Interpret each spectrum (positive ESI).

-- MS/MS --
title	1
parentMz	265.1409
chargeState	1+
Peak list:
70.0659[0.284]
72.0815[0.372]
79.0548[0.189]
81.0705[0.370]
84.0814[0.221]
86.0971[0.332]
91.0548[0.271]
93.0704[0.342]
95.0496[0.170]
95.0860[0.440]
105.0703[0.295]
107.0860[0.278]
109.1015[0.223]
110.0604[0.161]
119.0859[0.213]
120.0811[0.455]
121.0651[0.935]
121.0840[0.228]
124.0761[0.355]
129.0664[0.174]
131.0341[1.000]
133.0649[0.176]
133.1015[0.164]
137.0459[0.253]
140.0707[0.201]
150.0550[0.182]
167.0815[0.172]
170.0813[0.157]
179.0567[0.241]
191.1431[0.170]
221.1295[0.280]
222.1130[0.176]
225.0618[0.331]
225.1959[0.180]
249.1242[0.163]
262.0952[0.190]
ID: Low-mass fragments fit 137.0459 C5H5N4O+, 131.0341 C5H7O4+, 129.0664 C5H9N2O2+, 120.0811 C8H10N+, 109.1015 C8H13+, 107.0860 C8H11+, 95.0860 C7H11+, 95.0496 C6H7O+, 93.0704 C7H9+, 84.0814 C5H10N+, 79.0548 C6H7+. Possible markers: 120.0811 (phenylalanine immonium), 84.0814 (lysine or pipecolate immonium). No confident formula. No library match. RT 551 s.

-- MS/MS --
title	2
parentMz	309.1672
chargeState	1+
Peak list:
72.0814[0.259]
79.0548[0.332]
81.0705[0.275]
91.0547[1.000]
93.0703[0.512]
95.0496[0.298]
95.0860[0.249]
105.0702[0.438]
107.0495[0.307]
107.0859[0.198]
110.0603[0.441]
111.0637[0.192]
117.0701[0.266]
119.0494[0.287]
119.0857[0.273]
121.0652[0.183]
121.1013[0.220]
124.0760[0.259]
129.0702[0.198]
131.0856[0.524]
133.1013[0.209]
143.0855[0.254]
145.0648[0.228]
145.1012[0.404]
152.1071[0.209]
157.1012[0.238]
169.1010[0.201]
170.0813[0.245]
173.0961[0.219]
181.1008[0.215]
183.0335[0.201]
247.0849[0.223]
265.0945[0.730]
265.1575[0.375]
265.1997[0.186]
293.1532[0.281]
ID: Tentative composition C15H26NaO5+. Another ion of the same compound would help confirm this. RT 553 s.
Peak assignments: 181.1008 C14H13+ | 173.0961 C12H13O+ | 169.1010 C13H13+ | 157.1012 C12H13+ | 145.1012 C11H13+ | 145.0648 C10H9O+ | 143.0855 C11H11+ | 133.1013 C10H13+ | 131.0856 C10H11+ | 129.0702 C10H9+ | 121.1013 C9H13+ | 121.0652 C8H9O+ | 119.0857 C9H11+ | 119.0494 C8H7O+ | 117.0701 C9H9+ | 107.0859 C8H11+ | 107.0495 C7H7O+ | 105.0702 C8H9+ | 95.0860 C7H11+ | 95.0496 C6H7O+ | 93.0703 C7H9+ | 91.0547 C7H7+ | 81.0705 C6H9+ | 79.0548 C6H7+

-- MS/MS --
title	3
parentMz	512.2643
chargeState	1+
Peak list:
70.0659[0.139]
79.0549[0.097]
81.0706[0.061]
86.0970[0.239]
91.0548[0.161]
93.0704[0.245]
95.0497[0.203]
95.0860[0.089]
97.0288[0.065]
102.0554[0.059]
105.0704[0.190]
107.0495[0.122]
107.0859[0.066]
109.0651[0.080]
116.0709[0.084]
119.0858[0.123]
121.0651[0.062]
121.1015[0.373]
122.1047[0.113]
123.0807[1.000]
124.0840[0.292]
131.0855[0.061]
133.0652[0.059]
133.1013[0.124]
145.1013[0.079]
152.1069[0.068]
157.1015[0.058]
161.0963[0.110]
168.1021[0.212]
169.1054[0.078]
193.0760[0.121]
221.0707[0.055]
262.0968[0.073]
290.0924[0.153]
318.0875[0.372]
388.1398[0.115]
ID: Low-mass fragments fit 157.1015 C12H13+, 152.1069 C9H14NO+, 145.1013 C11H13+, 133.1013 C10H13+, 131.0855 C10H11+, 123.0807 C8H11O+, 121.1015 C9H13+, 121.0651 C8H9O+, 119.0858 C9H11+, 116.0709 C5H10NO2+, 109.0651 C7H9O+, 107.0859 C8H11+, 107.0495 C7H7O+, 105.0704 C8H9+, 102.0554 C4H8NO2+, 97.0288 C5H5O2+, 95.0860 C7H11+, 95.0497 C6H7O+, 93.0704 C7H9+, 91.0548 C7H7+, 86.0970 C5H12N+, 79.0549 C6H7+. Possible markers: 91.0548 (benzyl or tropylium), 86.0970 (leucine or isoleucine immonium). No confident formula. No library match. RT 561 s.

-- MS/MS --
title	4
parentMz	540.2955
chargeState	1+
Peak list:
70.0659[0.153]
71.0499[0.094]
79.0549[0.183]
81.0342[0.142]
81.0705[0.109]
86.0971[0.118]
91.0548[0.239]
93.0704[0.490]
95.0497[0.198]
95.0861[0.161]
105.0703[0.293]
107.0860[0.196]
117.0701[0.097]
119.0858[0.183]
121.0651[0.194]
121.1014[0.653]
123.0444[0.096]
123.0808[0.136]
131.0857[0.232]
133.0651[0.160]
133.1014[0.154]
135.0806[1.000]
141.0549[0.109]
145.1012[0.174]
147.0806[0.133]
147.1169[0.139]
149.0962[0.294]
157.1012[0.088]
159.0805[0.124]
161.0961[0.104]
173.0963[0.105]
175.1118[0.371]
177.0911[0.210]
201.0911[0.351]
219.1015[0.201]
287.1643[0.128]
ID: Tentative composition C31H42NO7+. RT 561 s.
Peak assignments: 287.1643 C18H23O3+ | 219.1015 C13H15O3+ | 201.0911 C13H13O2+ | 177.0911 C11H13O2+ | 175.1118 C12H15O+ | 173.0963 C12H13O+ | 161.0961 C11H13O+ | 159.0805 C11H11O+ | 157.1012 C12H13+ | 149.0962 C10H13O+ | 147.1169 C11H15+ | 147.0806 C10H11O+ | 145.1012 C11H13+ | 141.0549 C7H9O3+ | 135.0806 C9H11O+ | 133.1014 C10H13+ | 133.0651 C9H9O+ | 131.0857 C10H11+ | 123.0808 C8H11O+ | 123.0444 C7H7O2+ | 121.1014 C9H13+ | 121.0651 C8H9O+ | 119.0858 C9H11+ | 117.0701 C9H9+ | 107.0860 C8H11+ | 105.0703 C8H9+ | 95.0861 C7H11+ | 95.0497 C6H7O+ | 93.0704 C7H9+ | 91.0548 C7H7+ | 86.0971 C5H12N+ | 81.0705 C6H9+ | 81.0342 C5H5O+ | 79.0549 C6H7+ | 71.0499 C4H7O+ | 70.0659 C4H8N+

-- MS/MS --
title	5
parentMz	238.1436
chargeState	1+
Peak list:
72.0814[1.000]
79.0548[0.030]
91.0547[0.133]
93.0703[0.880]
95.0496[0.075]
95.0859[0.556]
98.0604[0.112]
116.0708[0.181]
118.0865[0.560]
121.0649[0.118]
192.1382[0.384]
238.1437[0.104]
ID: C13H20NO3+; most likely C13H19NO3 as [M+H]+. No structure assigned. RT 562 s.
Peak assignments: 238.1437 C13H20NO3+ precursor | 192.1382 C12H18NO+ | 121.0649 C8H9O+ | 118.0865 C5H12NO2+ | 116.0708 C5H10NO2+ | 98.0604 C5H8NO+ | 95.0859 C7H11+ | 95.0496 C6H7O+ | 93.0703 C7H9+ | 91.0547 C7H7+ | 72.0814 C4H10N+

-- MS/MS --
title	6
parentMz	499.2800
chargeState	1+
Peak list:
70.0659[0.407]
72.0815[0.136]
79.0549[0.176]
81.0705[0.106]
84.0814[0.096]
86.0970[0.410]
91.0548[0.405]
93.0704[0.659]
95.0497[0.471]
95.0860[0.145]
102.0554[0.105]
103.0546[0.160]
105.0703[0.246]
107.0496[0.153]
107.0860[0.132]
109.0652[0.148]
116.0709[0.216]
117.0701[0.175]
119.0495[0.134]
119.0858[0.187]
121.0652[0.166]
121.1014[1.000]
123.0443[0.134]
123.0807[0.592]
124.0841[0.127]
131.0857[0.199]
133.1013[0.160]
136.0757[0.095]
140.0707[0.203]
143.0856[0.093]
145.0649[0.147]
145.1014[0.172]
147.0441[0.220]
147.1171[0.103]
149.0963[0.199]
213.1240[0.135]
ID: Likely FW-04-806, CC1=CC(C)CC(C)C(Cc2cnco2)OC(=O)C(C)=CC(C)CC(C)C(Cc2cnco2)OC1=O (C28H38N2O6, [M+H]+). Class: Macrolides and analogues. RT 565 s.
Possible structures for C28H38N2O6 [M+H]+ (probability): FW-04-806, CC1=CC(C)CC(C)C(Cc2cnco2)OC(=O)C(C)=CC(C)CC(C)C(Cc2cnco2)OC1=O: 0.79 | something else: 0.21
Peak assignments: 213.1240 C10H17N2O3+ | 149.0963 C10H13O+ | 147.1171 C11H15+ | 147.0441 C9H7O2+ | 145.1014 C11H13+ | 145.0649 C10H9O+ | 143.0856 C11H11+ | 140.0707 C7H10NO2+ | 136.0757 C8H10NO+ | 133.1013 C10H13+ | 131.0857 C10H11+ | 123.0807 C8H11O+ | 123.0443 C7H7O2+ | 121.1014 C9H13+ | 121.0652 C8H9O+ | 119.0858 C9H11+ | 119.0495 C8H7O+ | 117.0701 C9H9+ | 116.0709 C5H10NO2+ | 109.0652 C7H9O+ | 107.0860 C8H11+ | 107.0496 C7H7O+ | 105.0703 C8H9+ | 103.0546 C8H7+ | 102.0554 C4H8NO2+ | 95.0860 C7H11+ | 95.0497 C6H7O+ | 93.0704 C7H9+ | 91.0548 C7H7+ | 86.0970 C5H12N+ | 84.0814 C5H10N+ | 81.0705 C6H9+ | 79.0549 C6H7+ | 72.0815 C4H10N+ | 70.0659 C4H8N+

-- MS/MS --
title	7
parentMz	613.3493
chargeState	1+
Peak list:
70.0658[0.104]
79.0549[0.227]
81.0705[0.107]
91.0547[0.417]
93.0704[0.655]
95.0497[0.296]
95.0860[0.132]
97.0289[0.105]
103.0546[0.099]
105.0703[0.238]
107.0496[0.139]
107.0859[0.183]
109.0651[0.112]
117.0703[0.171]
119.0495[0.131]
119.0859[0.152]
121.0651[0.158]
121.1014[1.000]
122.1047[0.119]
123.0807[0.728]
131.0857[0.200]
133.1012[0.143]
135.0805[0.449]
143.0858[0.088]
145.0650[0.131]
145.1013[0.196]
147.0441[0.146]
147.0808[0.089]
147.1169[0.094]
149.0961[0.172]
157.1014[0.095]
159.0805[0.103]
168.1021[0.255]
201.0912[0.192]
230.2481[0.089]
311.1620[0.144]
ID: Low-mass fragments fit 168.1021 C9H14NO2+, 157.1014 C12H13+, 149.0961 C10H13O+, 147.1169 C11H15+, 145.1013 C11H13+, 143.0858 C11H11+, 135.0805 C9H11O+, 133.1012 C10H13+, 131.0857 C10H11+, 123.0807 C8H11O+, 121.1014 C9H13+, 121.0651 C8H9O+, 119.0859 C9H11+, 117.0703 C9H9+, 109.0651 C7H9O+, 107.0859 C8H11+, 107.0496 C7H7O+, 105.0703 C8H9+, 103.0546 C8H7+, 97.0289 C5H5O2+, 95.0860 C7H11+, 95.0497 C6H7O+, 93.0704 C7H9+, 91.0547 C7H7+, 81.0705 C6H9+, 79.0549 C6H7+. Possible markers: 91.0547 (benzyl or tropylium). No confident formula. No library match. RT 565 s.

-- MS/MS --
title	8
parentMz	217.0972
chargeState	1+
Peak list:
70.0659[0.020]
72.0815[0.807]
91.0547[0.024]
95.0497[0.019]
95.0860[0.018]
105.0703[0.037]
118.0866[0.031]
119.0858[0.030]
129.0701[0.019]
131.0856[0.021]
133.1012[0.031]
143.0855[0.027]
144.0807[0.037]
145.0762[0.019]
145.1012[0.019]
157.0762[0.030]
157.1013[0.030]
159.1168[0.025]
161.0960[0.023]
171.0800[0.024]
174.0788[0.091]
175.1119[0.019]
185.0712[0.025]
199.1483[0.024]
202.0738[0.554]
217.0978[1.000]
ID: C12H13N2O2+; most likely C12H12N2O2 as [M+H]+. No structure assigned. RT 570 s.

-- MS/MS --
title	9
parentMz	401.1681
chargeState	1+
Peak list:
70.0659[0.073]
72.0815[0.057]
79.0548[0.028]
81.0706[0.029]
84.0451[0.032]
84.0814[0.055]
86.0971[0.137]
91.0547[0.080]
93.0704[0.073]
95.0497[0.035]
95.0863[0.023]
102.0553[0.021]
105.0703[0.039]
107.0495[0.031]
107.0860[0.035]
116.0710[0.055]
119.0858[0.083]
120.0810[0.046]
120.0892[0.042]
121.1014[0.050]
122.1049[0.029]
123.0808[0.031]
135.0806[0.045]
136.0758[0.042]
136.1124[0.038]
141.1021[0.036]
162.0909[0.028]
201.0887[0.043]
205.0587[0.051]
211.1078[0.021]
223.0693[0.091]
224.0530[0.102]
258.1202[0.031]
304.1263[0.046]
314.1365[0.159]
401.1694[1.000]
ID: Low-mass fragments fit 141.1021 C7H13N2O+, 136.1124 C9H14N+, 136.0758 C8H10NO+, 135.0806 C9H11O+, 123.0808 C8H11O+, 121.1014 C9H13+, 120.0810 C8H10N+, 119.0858 C9H11+, 116.0710 C5H10NO2+, 107.0860 C8H11+, 107.0495 C7H7O+, 105.0703 C8H9+, 102.0553 C4H8NO2+, 95.0497 C6H7O+, 93.0704 C7H9+, 91.0547 C7H7+, 86.0971 C5H12N+, 79.0548 C6H7+. Possible markers: 136.0758 (tyrosine immonium), 120.0810 (phenylalanine immonium), 91.0547 (benzyl or tropylium). Tentative formulas, best first: C19H26N2NaO6+ (81% of fragment height). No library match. RT 570 s.

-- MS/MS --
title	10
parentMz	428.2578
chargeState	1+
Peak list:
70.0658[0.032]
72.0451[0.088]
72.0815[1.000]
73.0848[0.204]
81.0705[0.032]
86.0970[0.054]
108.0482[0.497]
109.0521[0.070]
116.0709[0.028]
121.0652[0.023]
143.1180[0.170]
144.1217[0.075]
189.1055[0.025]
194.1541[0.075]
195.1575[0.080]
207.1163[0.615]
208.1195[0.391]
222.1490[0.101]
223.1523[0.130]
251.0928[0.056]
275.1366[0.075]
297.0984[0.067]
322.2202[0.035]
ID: Tentative composition C21H38N3O4S+. RT 571 s.
Peak assignments: 223.1523 C14H23S+ | 222.1490 C13H20NO2+ | 194.1541 C12H20NO+ | 143.1180 C7H15N2O+ | 108.0482 C3H10NOS+ | 86.0970 C5H12N+ | 72.0815 C4H10N+ | 72.0451 C3H6NO+

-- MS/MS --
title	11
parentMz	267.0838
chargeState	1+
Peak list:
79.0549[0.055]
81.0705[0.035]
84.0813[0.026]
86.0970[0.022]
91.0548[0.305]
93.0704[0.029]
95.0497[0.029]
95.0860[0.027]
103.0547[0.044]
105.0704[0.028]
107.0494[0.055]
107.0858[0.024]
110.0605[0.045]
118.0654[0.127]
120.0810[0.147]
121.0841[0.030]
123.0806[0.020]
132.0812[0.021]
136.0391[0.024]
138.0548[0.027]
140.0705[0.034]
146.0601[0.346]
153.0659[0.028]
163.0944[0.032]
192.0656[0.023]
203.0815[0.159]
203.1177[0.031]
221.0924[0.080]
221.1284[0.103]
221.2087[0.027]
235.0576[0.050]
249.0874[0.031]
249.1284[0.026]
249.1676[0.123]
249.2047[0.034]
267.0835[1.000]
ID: Losses from the precursor: CH4O to 235.0576. Low-mass fragments fit 138.0548 C7H8NO2+, 136.0391 C7H6NO2+, 132.0812 C9H10N+, 123.0806 C8H11O+, 120.0810 C8H10N+, 118.0654 C8H8N+, 110.0605 C6H8NO+, 107.0858 C8H11+, 107.0494 C7H7O+, 105.0704 C8H9+, 103.0547 C8H7+, 95.0860 C7H11+, 95.0497 C6H7O+, 93.0704 C7H9+, 91.0548 C7H7+, 84.0813 C5H10N+, 81.0705 C6H9+. Possible markers: 120.0810 (phenylalanine immonium), 91.0548 (benzyl or tropylium). No confident formula. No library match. RT 571 s.

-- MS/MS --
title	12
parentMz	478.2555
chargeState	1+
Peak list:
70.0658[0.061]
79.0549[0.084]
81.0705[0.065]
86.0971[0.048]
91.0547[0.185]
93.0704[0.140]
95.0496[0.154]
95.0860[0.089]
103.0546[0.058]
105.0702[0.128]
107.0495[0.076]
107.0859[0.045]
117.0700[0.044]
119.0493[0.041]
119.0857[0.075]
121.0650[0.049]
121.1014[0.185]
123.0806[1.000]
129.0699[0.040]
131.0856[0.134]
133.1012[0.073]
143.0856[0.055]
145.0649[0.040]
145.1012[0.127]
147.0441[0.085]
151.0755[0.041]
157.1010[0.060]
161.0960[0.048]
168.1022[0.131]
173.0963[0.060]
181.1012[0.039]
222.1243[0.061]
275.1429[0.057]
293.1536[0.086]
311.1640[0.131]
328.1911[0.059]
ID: Low-mass fragments fit 168.1022 C9H14NO2+, 157.1010 C12H13+, 145.1012 C11H13+, 143.0856 C11H11+, 133.1012 C10H13+, 131.0856 C10H11+, 123.0806 C8H11O+, 121.1014 C9H13+, 119.0857 C9H11+, 107.0495 C7H7O+, 105.0702 C8H9+, 103.0546 C8H7+, 95.0860 C7H11+, 95.0496 C6H7O+, 93.0704 C7H9+, 91.0547 C7H7+. Possible markers: 91.0547 (benzyl or tropylium). No confident formula. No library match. RT 574 s.

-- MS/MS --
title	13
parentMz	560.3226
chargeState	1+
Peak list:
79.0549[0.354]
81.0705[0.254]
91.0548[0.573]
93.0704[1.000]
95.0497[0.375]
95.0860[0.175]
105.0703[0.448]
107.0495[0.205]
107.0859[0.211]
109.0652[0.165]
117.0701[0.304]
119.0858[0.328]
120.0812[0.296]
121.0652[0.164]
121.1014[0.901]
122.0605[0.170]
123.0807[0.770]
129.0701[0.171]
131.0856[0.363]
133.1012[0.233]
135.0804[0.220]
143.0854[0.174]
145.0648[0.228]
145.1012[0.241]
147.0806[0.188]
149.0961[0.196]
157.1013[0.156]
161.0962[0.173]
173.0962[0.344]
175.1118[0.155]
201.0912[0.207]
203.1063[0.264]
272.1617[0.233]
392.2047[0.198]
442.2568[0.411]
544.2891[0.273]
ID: Low-mass fragments fit 157.1013 C12H13+, 149.0961 C10H13O+, 145.1012 C11H13+, 143.0854 C11H11+, 135.0804 C9H11O+, 133.1012 C10H13+, 131.0856 C10H11+, 129.0701 C10H9+, 123.0807 C8H11O+, 122.0605 C7H8NO+, 121.1014 C9H13+, 121.0652 C8H9O+, 120.0812 C8H10N+, 119.0858 C9H11+, 117.0701 C9H9+, 109.0652 C7H9O+, 107.0859 C8H11+, 107.0495 C7H7O+, 105.0703 C8H9+, 95.0860 C7H11+, 95.0497 C6H7O+, 93.0704 C7H9+, 91.0548 C7H7+. Possible markers: 120.0812 (phenylalanine immonium), 91.0548 (benzyl or tropylium). Tentative formulas, best first: C31H46NO8+ (83% of fragment height). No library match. RT 574 s.

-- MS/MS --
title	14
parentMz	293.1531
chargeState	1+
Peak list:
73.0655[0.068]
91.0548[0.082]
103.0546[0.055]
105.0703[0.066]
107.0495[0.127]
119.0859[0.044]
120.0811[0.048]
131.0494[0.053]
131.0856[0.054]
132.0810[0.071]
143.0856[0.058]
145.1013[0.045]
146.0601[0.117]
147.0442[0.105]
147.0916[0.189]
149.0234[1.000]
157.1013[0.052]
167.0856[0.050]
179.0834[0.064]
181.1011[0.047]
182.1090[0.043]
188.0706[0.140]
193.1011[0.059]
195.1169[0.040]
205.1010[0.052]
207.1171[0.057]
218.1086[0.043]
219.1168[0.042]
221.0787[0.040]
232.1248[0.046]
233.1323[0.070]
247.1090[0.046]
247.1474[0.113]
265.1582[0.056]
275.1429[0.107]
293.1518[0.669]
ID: Losses from the precursor: H2O to 275.1429, CH2O2 to 247.1474. Low-mass fragments fit 157.1013 C12H13+, 147.0916 C9H11N2+, 143.0856 C11H11+, 132.0810 C9H10N+, 131.0856 C10H11+, 107.0495 C7H7O+, 105.0703 C8H9+, 103.0546 C8H7+, 91.0548 C7H7+. Tentative formulas, best first: C12H25N2O4S+ (86% of fragment height). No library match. RT 577 s.

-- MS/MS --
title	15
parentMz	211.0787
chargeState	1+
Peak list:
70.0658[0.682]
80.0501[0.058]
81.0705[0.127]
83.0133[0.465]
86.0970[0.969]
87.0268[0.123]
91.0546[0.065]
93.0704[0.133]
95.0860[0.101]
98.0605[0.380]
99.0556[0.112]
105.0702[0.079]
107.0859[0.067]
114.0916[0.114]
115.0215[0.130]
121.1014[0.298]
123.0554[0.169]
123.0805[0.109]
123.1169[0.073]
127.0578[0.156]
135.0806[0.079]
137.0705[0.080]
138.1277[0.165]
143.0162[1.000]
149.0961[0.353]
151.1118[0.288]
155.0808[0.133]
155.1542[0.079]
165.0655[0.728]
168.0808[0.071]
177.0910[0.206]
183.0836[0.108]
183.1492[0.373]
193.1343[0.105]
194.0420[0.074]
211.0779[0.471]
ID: Losses from the precursor: CO to 183.0836, H2S to 177.0910, C5H8 to 143.0162. Low-mass fragments fit 151.1118 C10H15O+, 149.0961 C10H13O+, 135.0806 C9H11O+, 123.1169 C9H15+, 123.0805 C8H11O+, 121.1014 C9H13+, 107.0859 C8H11+, 105.0702 C8H9+, 99.0556 C4H7N2O+, 95.0860 C7H11+, 93.0704 C7H9+, 91.0546 C7H7+, 83.0133 C4H3O2+, 81.0705 C6H9+. No confident formula. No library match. RT 577 s.

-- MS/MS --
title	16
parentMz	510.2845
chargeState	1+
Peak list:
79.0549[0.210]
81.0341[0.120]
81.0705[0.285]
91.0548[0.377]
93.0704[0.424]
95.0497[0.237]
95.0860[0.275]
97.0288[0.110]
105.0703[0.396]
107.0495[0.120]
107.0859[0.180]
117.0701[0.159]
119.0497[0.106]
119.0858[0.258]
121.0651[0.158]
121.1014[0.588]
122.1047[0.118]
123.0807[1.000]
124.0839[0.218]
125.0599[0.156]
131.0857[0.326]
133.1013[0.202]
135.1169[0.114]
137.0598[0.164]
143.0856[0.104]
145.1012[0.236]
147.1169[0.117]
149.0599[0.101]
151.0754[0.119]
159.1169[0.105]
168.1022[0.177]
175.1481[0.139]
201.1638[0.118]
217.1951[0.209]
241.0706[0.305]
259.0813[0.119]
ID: Tentative formulas, best first: C30H40NO6+ (96% of fragment height). Under C30H40NO6+: main product ions: 241.0706 C11H13O6+, 217.1951 C16H25+, 201.1638 C15H21+, 175.1481 C13H19+, 168.1022 C9H14NO2+, 159.1169 C12H15+, 151.0754 C9H11O2+, 149.0599 C9H9O2+, 147.1169 C11H15+, 145.1012 C11H13+, 143.0856 C11H11+, 137.0598 C8H9O2+, 135.1169 C10H15+, 133.1013 C10H13+, 131.0857 C10H11+, 125.0599 C7H9O2+, 123.0807 C8H11O+, 121.1014 C9H13+, 121.0651 C8H9O+, 119.0858 C9H11+, 119.0497 C8H7O+, 117.0701 C9H9+, 107.0859 C8H11+, 107.0495 C7H7O+, 105.0703 C8H9+, 97.0288 C5H5O2+, 95.0860 C7H11+, 95.0497 C6H7O+, 93.0704 C7H9+, 91.0548 C7H7+, 81.0705 C6H9+, 81.0341 C5H5O+, 79.0549 C6H7+. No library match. RT 579 s.

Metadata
Organism: Streptomyces cattleya
Mass spectrometer: Q Exactive
Study design: Streptomyces species, including clavulanic acid producers, were grown on solid media and extracted with methanol (M) or PBS. Extracts were compared by untargeted LC-MS/MS to link metabolites to biosynthetic gene clusters. Runs include overexpression and knockout strains versus wild type, several media, environmental samples, media controls and blanks.
Genotype: wild type
Medium: R5A
Extract: methanol
Project: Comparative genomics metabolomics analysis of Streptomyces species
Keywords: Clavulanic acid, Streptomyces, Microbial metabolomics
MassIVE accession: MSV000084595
